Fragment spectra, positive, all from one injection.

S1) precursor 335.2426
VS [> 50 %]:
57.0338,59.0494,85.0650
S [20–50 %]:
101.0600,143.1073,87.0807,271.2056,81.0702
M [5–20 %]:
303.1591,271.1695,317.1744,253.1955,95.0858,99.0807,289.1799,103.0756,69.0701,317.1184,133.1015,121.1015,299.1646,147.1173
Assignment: Small ions: 147.1173 C11H15+, 143.1073 C8H15O2+, 133.1015 C10H13+, 121.1015 C9H13+, 103.0756 C5H11O2+, 101.0600 C5H9O2+, 99.0807 C6H11O+, 95.0858 C7H11+, 87.0807 C5H11O+, 85.0650 C5H9O+, 81.0702 C6H9+, 69.0701 C5H9+, 59.0494 C3H7O+, 57.0338 C3H5O+. Tentative formulas, best first: C17H35O6+ (71% of fragment height). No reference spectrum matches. RT = 1004 s

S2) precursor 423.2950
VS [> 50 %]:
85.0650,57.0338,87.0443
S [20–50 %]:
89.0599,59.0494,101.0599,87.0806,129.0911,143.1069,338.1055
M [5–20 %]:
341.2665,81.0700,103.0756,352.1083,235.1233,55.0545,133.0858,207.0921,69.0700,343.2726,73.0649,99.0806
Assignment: Ion formula probably C21H43O8+. This ion alone may not settle the call. RT = 1006 s.
Assigned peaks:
  m/z 55.0545 C4H7+
  m/z 57.0338 C3H5O+
  m/z 59.0494 C3H7O+
  m/z 69.0700 C5H9+
  m/z 73.0649 C4H9O+
  m/z 81.0700 C6H9+
  m/z 85.0650 C5H9O+
  m/z 87.0443 C4H7O2+
  m/z 87.0806 C5H11O+
  m/z 89.0599 C4H9O2+
  m/z 99.0806 C6H11O+
  m/z 101.0599 C5H9O2+
  m/z 103.0756 C5H11O2+
  m/z 129.0911 C7H13O2+
  m/z 133.0858 C6H13O3+
  m/z 143.1069 C8H15O2+

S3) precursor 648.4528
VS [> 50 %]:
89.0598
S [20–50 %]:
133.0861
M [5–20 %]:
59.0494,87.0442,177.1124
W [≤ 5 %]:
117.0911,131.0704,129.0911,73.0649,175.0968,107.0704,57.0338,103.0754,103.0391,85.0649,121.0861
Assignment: Ion C30H66NO13+, likely [M+NH4]+ of C30H62O13; structure open. RT = 1008 s.
Assigned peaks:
  m/z 59.0494 C3H7O+
  m/z 87.0442 C4H7O2+
  m/z 89.0598 C4H9O2+
  m/z 117.0911 C6H13O2+
  m/z 133.0861 C6H13O3+
  m/z 177.1124 C8H17O4+
Structure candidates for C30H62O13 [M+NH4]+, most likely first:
  CC(CO)OCC(C)OCC(C)OCC(C)OCC(C)OCC(C)OCCOCCOCCOCCOCCOCCO (in silico) (10%)
  CCCCCCOCCOCCOCCOCCOCCOCCOCCOCCOCCOCCOCCOCCO (3%)
  something else (87%)

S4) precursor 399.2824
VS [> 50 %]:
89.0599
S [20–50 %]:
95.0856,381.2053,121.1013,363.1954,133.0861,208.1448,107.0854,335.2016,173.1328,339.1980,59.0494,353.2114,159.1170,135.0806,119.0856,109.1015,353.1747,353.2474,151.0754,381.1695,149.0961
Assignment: Small ions: 173.1328 C13H17+, 159.1170 C12H15+, 121.1013 C9H13+, 119.0856 C9H11+, 109.1015 C8H13+, 107.0854 C8H11+, 95.0856 C7H11+, 89.0599 C4H9O2+, 59.0494 C3H7O+. Possible markers: 89.0599 (polyethylene glycol unit). No confident formula. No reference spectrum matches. RT = 1010 s

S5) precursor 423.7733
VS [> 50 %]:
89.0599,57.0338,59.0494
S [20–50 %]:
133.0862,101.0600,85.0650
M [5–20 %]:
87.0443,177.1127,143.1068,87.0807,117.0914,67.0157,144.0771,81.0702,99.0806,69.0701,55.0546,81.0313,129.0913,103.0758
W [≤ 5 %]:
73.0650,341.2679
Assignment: Small ions: 129.0913 C7H13O2+, 117.0914 C6H13O2+, 103.0758 C5H11O2+, 101.0600 C5H9O2+, 89.0599 C4H9O2+, 87.0807 C5H11O+, 87.0443 C4H7O2+, 85.0650 C5H9O+, 81.0702 C6H9+, 69.0701 C5H9+, 59.0494 C3H7O+, 57.0338 C3H5O+, 55.0546 C4H7+. Possible markers: 89.0599 (polyethylene glycol unit). No confident formula. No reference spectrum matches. RT = 1011 s

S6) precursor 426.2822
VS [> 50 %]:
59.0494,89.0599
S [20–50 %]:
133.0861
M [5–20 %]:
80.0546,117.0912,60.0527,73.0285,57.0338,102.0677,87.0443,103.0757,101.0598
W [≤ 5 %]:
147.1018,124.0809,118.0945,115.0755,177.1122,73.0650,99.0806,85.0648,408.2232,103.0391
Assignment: Small ions: 103.0757 C5H11O2+, 89.0599 C4H9O2+, 87.0443 C4H7O2+, 73.0285 C3H5O2+, 59.0494 C3H7O+, 57.0338 C3H5O+. Possible markers: 89.0599 (polyethylene glycol unit). No confident formula. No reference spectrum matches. RT = 1013 s

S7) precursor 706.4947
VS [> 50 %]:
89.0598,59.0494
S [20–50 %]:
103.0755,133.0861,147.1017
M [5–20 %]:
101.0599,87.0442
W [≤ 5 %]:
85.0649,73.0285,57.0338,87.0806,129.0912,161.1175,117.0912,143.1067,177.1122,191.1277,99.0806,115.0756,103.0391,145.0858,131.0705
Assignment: Ion formula probably C33H72NO14+. RT = 1014 s.
Assigned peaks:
  m/z 57.0338 C3H5O+
  m/z 59.0494 C3H7O+
  m/z 73.0285 C3H5O2+
  m/z 85.0649 C5H9O+
  m/z 87.0442 C4H7O2+
  m/z 87.0806 C5H11O+
  m/z 89.0598 C4H9O2+
  m/z 101.0599 C5H9O2+
  m/z 103.0755 C5H11O2+
  m/z 129.0912 C7H13O2+
  m/z 133.0861 C6H13O3+
  m/z 147.1017 C7H15O3+
Structure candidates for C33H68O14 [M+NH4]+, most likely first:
  CCCCCCOCCOCCOCCOCCOCCOCCOCCOCCOCCOCCOCCOCCOCCOC (in silico) (12%)
  something else (88%)

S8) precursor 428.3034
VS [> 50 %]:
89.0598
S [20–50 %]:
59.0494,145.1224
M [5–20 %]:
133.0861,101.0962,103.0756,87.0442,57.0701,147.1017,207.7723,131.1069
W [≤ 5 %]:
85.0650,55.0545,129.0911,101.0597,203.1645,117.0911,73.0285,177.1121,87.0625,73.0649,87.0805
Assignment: Small ions: 103.0756 C5H11O2+, 89.0598 C4H9O2+, 87.0442 C4H7O2+, 59.0494 C3H7O+, 57.0701 C4H9+. Possible markers: 89.0598 (polyethylene glycol unit). No confident formula. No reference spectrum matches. RT = 1016 s

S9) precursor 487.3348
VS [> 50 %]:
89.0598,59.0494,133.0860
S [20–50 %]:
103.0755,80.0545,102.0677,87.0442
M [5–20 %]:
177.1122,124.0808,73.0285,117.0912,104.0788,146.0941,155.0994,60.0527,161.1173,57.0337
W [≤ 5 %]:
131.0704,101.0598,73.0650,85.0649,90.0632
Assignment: Small ions: 89.0598 C4H9O2+, 87.0442 C4H7O2+, 73.0285 C3H5O2+, 59.0494 C3H7O+, 57.0337 C3H5O+. Possible markers: 89.0598 (polyethylene glycol unit). No confident formula. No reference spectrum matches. RT = 1017 s

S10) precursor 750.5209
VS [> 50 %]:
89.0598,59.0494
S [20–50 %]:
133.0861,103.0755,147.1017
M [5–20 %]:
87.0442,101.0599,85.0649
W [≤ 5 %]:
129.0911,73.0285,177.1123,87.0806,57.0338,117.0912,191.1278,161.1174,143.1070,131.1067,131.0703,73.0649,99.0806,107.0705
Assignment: Small ions: 101.0599 C5H9O2+, 89.0598 C4H9O2+, 87.0442 C4H7O2+, 59.0494 C3H7O+. Possible markers: 89.0598 (polyethylene glycol unit). No confident formula. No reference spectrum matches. RT = 1017 s

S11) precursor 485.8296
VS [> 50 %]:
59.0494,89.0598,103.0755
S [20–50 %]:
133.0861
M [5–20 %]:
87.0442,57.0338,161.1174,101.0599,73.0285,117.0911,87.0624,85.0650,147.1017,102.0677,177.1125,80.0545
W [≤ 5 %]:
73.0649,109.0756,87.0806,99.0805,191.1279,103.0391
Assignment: Small ions: 89.0598 C4H9O2+, 87.0442 C4H7O2+, 85.0650 C5H9O+, 73.0285 C3H5O2+, 59.0494 C3H7O+, 57.0338 C3H5O+. Possible markers: 89.0598 (polyethylene glycol unit). No confident formula. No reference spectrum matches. RT = 1018 s

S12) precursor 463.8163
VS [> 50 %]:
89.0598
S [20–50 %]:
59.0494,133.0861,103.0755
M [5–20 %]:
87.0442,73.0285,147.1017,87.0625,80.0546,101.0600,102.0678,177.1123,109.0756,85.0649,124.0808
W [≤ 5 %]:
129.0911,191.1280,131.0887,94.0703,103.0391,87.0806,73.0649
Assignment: Small ions: 109.0756 C6H9N2+, 101.0600 C5H9O2+, 89.0598 C4H9O2+, 87.0442 C4H7O2+, 73.0285 C3H5O2+, 59.0494 C3H7O+. Possible markers: 89.0598 (polyethylene glycol unit). No confident formula. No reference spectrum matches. RT = 1018 s

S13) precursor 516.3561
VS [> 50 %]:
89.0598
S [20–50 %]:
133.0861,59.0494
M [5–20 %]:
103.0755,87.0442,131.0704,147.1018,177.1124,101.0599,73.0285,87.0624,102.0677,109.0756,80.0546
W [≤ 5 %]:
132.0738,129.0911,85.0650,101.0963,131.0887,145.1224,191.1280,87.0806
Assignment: Ion formula probably C24H54NO8S+. This spectrum alone may not be enough to confirm it. RT = 1019 s.
Assigned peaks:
  m/z 59.0494 C3H7O+
  m/z 73.0285 C3H5O2+
  m/z 85.0650 C5H9O+
  m/z 87.0442 C4H7O2+
  m/z 89.0598 C4H9O2+
  m/z 101.0599 C5H9O2+
  m/z 101.0963 C6H13O+
  m/z 103.0755 C5H11O2+
  m/z 129.0911 C7H13O2+
  m/z 131.0704 C6H11O3+
  m/z 131.0887 C7H15S+
  m/z 133.0861 C6H13O3+
  m/z 147.1018 C7H15O3+
  m/z 177.1124 C8H17O4+

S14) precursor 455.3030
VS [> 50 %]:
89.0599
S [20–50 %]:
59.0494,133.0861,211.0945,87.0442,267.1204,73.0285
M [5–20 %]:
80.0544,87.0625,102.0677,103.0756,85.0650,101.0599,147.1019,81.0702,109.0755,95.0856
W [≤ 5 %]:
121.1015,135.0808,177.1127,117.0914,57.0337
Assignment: Small ions: 147.1019 C7H15O3+, 109.0755 C6H9N2+, 103.0756 C5H11O2+, 101.0599 C5H9O2+, 95.0856 C7H11+, 89.0599 C4H9O2+, 87.0442 C4H7O2+, 85.0650 C5H9O+, 81.0702 C6H9+, 73.0285 C3H5O2+, 59.0494 C3H7O+. Possible markers: 89.0599 (polyethylene glycol unit). No confident formula. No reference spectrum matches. RT = 1020 s

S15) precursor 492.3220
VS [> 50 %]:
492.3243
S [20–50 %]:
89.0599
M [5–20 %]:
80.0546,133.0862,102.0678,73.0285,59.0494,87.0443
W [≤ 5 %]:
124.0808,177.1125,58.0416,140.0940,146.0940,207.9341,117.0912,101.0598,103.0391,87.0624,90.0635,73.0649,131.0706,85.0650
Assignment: Small ions: 133.0862 C6H13O3+, 89.0599 C4H9O2+, 87.0443 C4H7O2+, 73.0285 C3H5O2+, 59.0494 C3H7O+. Possible markers: 133.0862 (polyethylene glycol unit), 89.0599 (polyethylene glycol unit). No confident formula. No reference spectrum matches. RT = 1020 s

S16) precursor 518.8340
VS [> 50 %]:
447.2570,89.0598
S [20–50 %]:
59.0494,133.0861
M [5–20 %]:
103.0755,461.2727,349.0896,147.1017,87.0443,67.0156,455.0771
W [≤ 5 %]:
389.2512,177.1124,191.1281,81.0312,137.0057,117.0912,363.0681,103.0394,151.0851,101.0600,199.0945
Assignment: Small ions: 89.0598 C4H9O2+, 87.0443 C4H7O2+, 59.0494 C3H7O+. Possible markers: 89.0598 (polyethylene glycol unit). No confident formula. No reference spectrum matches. RT = 1021 s

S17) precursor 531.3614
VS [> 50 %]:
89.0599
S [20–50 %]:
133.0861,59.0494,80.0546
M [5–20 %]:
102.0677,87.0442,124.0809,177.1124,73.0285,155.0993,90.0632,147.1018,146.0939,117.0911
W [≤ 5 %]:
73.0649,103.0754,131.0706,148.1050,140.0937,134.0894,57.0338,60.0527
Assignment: Small ions: 89.0599 C4H9O2+, 87.0442 C4H7O2+, 73.0285 C3H5O2+, 59.0494 C3H7O+. Possible markers: 89.0599 (polyethylene glycol unit). No confident formula. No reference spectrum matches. RT = 1022 s

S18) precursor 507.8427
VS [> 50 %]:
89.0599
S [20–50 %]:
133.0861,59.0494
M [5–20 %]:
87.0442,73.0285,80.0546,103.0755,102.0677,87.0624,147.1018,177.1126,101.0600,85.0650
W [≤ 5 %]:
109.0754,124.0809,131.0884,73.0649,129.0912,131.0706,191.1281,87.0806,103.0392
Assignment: Small ions: 103.0755 C5H11O2+, 101.0600 C5H9O2+, 89.0599 C4H9O2+, 87.0442 C4H7O2+, 85.0650 C5H9O+, 73.0285 C3H5O2+, 59.0494 C3H7O+. Possible markers: 89.0599 (polyethylene glycol unit). No confident formula. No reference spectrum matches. RT = 1022 s

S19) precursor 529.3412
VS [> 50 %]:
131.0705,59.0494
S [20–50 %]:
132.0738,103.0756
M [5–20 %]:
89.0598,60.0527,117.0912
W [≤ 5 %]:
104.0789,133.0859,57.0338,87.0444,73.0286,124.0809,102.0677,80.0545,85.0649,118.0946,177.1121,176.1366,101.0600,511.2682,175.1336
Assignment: Ion C24H50NO11+, likely [M+NH4]+ of C24H46O11; structure open. What was isolated is the M+1 isotope of that ion. RT = 1035 s

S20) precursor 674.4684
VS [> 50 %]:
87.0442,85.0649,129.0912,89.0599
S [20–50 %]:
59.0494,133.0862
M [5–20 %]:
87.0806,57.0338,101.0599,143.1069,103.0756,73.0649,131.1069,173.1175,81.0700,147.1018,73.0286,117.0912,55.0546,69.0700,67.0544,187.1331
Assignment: Small ions: 103.0756 C5H11O2+, 101.0599 C5H9O2+, 89.0599 C4H9O2+, 87.0806 C5H11O+, 87.0442 C4H7O2+, 85.0649 C5H9O+, 81.0700 C6H9+, 73.0286 C3H5O2+, 69.0700 C5H9+, 67.0544 C5H7+, 59.0494 C3H7O+, 57.0338 C3H5O+, 55.0546 C4H7+. Possible markers: 89.0599 (polyethylene glycol unit). Tentative formulas, best first: C32H68NO13+ (100% of fragment height). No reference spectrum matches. RT = 1037 s

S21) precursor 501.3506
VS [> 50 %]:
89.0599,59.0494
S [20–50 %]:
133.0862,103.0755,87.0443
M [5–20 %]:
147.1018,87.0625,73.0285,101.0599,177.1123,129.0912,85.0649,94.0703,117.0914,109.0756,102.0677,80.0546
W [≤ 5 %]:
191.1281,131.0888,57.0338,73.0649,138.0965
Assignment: Small ions: 133.0862 C6H13O3+, 117.0914 C6H13O2+, 109.0756 C6H9N2+, 101.0599 C5H9O2+, 89.0599 C4H9O2+, 87.0443 C4H7O2+, 73.0285 C3H5O2+, 59.0494 C3H7O+. Possible markers: 133.0862 (polyethylene glycol unit), 89.0599 (polyethylene glycol unit). No confident formula. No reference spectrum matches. RT = 1038 s

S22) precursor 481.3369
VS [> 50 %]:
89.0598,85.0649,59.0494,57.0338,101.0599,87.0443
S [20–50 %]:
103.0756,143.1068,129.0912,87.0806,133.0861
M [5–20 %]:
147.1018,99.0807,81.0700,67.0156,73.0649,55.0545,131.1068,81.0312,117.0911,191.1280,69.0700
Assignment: Tentative formulas, best first: C24H49O9+ (95% of fragment height). Top candidate: [M+H]+ of C24H48O9. If C24H49O9+: peaks explained: 191.1280 C9H19O4+, 147.1018 C7H15O3+, 143.1068 C8H15O2+, 133.0861 C6H13O3+, 131.1068 C7H15O2+, 129.0912 C7H13O2+, 117.0911 C6H13O2+, 103.0756 C5H11O2+, 101.0599 C5H9O2+, 99.0807 C6H11O+, 89.0598 C4H9O2+, 87.0806 C5H11O+, 87.0443 C4H7O2+, 85.0649 C5H9O+, 81.0700 C6H9+, 73.0649 C4H9O+, 69.0700 C5H9+, 59.0494 C3H7O+, 57.0338 C3H5O+, 55.0545 C4H7+. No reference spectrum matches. RT = 1042 s

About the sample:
Instrument: Q Exactive HF
Run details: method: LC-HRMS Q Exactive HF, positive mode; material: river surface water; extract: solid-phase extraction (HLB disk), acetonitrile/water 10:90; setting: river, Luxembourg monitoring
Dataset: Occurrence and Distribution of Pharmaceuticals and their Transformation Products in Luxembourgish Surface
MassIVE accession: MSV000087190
